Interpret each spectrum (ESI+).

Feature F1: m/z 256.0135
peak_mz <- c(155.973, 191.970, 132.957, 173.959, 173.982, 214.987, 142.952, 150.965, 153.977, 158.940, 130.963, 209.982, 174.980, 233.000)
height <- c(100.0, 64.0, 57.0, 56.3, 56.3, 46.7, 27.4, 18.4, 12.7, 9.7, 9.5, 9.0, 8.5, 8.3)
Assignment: Likely inorganic or metal-containing ion. Confidence 0.80. tR 14.1 min.

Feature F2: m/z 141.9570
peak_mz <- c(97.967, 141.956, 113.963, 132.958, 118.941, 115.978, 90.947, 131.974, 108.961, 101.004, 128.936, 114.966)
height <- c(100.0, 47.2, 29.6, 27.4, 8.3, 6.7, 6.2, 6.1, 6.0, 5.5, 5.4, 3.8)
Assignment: Likely inorganic or metal-containing ion. Confidence 0.80. tR 14.2 min.

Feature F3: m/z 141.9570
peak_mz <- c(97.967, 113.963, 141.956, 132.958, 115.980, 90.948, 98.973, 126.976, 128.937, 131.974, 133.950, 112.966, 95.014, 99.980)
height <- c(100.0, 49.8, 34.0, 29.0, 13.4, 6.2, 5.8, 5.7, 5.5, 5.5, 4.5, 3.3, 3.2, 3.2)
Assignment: Likely inorganic or metal-containing ion. Confidence 0.80. tR 14.2 min.

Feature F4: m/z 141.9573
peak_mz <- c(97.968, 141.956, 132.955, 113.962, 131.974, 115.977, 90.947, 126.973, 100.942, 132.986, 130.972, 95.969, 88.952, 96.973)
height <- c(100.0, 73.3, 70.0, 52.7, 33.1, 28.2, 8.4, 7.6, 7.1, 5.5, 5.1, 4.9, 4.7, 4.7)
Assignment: Likely inorganic or metal-containing ion. Confidence 0.80. tR 14.2 min.

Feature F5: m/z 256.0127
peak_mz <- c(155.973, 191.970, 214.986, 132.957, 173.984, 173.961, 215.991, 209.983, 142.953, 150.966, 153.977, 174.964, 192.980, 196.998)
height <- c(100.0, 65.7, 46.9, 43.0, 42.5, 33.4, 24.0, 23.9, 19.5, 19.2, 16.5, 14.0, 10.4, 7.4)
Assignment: Likely inorganic or metal-containing ion. Confidence 0.80. tR 14.3 min.

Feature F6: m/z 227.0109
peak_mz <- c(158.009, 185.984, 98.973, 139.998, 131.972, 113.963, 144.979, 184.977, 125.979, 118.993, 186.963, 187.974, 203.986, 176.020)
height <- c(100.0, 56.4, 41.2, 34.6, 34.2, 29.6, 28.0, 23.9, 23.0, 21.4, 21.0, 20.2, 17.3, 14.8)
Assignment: Formula candidates: C8H7N2O4S+ 0.73. If right, neutral C8H6N2O4S, [M+H]+. Assuming C8H7N2O4S+: assigned ions: 185.984 C6H4NO4S+, 113.963 C3NO2S+, 98.973 H3O4S+. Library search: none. tR 14.3 min.

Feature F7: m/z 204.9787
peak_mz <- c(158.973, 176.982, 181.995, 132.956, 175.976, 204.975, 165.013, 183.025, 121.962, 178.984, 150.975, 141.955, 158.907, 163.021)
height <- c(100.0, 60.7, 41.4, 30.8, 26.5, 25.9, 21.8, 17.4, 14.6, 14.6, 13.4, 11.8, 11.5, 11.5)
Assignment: Mass differences fit CO to 176.982, CH2O2 to 158.973. No confident formula. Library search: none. tR 14.3 min.

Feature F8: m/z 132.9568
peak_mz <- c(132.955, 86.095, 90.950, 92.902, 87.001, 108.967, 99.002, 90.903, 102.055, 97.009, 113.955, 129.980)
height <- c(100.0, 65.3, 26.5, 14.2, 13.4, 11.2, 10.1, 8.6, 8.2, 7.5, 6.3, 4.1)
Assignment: No confident formula. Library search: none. tR 14.3 min.

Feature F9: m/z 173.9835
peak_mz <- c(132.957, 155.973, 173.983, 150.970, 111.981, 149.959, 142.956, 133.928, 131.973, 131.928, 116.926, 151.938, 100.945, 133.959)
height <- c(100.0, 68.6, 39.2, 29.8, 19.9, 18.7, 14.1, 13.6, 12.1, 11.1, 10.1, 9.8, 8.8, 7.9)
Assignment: Likely inorganic or metal-containing ion. This scan alone may not settle the call. Confidence 0.78. tR 14.4 min.

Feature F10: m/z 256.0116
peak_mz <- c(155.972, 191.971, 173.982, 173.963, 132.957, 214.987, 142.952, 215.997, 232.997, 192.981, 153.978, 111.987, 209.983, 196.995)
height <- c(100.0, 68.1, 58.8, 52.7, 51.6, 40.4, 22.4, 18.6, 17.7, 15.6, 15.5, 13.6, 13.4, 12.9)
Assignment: Likely inorganic or metal-containing ion. Confidence 0.80. tR 14.4 min.

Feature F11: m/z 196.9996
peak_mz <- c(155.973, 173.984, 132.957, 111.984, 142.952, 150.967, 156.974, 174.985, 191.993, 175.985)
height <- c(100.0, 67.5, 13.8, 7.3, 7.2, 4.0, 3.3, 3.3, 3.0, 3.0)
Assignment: Likely inorganic or metal-containing ion. Confidence 0.80. tR 14.4 min.

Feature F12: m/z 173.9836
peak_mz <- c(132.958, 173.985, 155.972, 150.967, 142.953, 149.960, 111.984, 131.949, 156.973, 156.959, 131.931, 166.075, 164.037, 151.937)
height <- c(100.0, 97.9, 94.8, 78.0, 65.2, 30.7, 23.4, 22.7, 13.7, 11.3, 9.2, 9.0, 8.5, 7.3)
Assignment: Likely inorganic or metal-containing ion. Confidence 0.80. tR 14.4 min.

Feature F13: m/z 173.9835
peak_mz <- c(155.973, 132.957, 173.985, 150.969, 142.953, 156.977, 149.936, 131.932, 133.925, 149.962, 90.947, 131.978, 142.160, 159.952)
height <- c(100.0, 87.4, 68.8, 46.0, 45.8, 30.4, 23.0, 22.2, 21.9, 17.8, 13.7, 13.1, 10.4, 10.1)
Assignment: Likely inorganic or metal-containing ion. Confidence 0.80. tR 14.4 min.

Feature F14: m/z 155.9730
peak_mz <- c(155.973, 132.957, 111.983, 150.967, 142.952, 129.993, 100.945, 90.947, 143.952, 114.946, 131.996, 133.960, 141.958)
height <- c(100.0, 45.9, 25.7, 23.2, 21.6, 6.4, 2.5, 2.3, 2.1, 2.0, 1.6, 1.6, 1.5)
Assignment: Likely inorganic or metal-containing ion. Confidence 0.80. tR 14.4 min.

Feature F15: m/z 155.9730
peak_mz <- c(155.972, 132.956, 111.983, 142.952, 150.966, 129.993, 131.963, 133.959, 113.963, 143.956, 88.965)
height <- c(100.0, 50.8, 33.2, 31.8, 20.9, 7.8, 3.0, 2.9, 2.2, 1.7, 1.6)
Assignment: Likely inorganic or metal-containing ion. Confidence 0.80. tR 14.4 min.

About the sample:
Source: Mus musculus
Instrument: Bruker impact HD (Q-TOF)
Study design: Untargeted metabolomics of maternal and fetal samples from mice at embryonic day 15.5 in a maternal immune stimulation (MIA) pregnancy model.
Time: embryonic day 15.5
Dataset: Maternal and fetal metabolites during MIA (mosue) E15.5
